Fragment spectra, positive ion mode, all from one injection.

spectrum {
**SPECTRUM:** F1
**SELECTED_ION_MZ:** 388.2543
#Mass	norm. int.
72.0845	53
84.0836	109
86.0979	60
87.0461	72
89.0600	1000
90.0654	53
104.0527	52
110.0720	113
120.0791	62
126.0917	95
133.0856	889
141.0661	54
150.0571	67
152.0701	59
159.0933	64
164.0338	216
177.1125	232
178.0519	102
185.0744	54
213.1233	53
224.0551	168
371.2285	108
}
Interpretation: [M+NH4]+ of C16H34O9, probably Octaethylene glycol, OCCOCCOCCOCCOCCOCCOCCOCCO. (p = 0.81). Eluted at 3.3 min.
Assigned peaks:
89.0600 C4H9O2+
133.0856 C6H13O3+
152.0701 C8H10NO2+
177.1125 C8H17O4+
371.2285 C16H35O9+ (loss of NH3)
Possible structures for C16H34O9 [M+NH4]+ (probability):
Octaethylene glycol, OCCOCCOCCOCCOCCOCCOCCOCCO: 0.81
none of these: 0.19

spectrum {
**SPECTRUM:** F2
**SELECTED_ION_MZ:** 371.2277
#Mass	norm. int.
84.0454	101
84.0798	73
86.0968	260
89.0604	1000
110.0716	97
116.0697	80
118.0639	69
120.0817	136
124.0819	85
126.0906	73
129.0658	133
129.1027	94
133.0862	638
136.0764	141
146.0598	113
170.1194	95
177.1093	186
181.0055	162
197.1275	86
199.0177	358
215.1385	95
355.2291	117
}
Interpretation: Fragments with one fitting formula: 136.0764 C8H10NO+, 133.0862 C6H13O3+, 129.1027 C6H13N2O+, 129.0658 C5H9N2O2+, 89.0604 C4H9O2+, 86.0968 C5H12N+. Eluted at 3.3 min.

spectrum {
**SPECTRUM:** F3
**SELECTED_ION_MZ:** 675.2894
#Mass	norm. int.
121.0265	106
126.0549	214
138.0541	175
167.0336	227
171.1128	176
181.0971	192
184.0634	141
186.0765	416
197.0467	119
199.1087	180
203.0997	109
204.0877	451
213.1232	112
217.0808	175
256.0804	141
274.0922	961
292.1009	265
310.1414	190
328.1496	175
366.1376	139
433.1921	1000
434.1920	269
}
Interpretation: Fragments with one fitting formula: 171.1128 C8H15N2O2+. Eluted at 3.3 min.

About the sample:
Organism or sample type: Homo sapiens
MS platform: maXis
Preparation in this study: Dry fecal swabs extracted with 90% ethanol, resuspended in 50% methanol; internal standards sulfonamides; C18 reverse-phase UHPLC, Bruker maXis Impact HD, positive ESI.
Study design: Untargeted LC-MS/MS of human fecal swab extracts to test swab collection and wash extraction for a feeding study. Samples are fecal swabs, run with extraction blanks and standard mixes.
Material: feces (swab extract)
Extract: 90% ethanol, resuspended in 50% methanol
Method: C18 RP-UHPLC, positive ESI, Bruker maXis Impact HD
Dataset: feeding study
Accession: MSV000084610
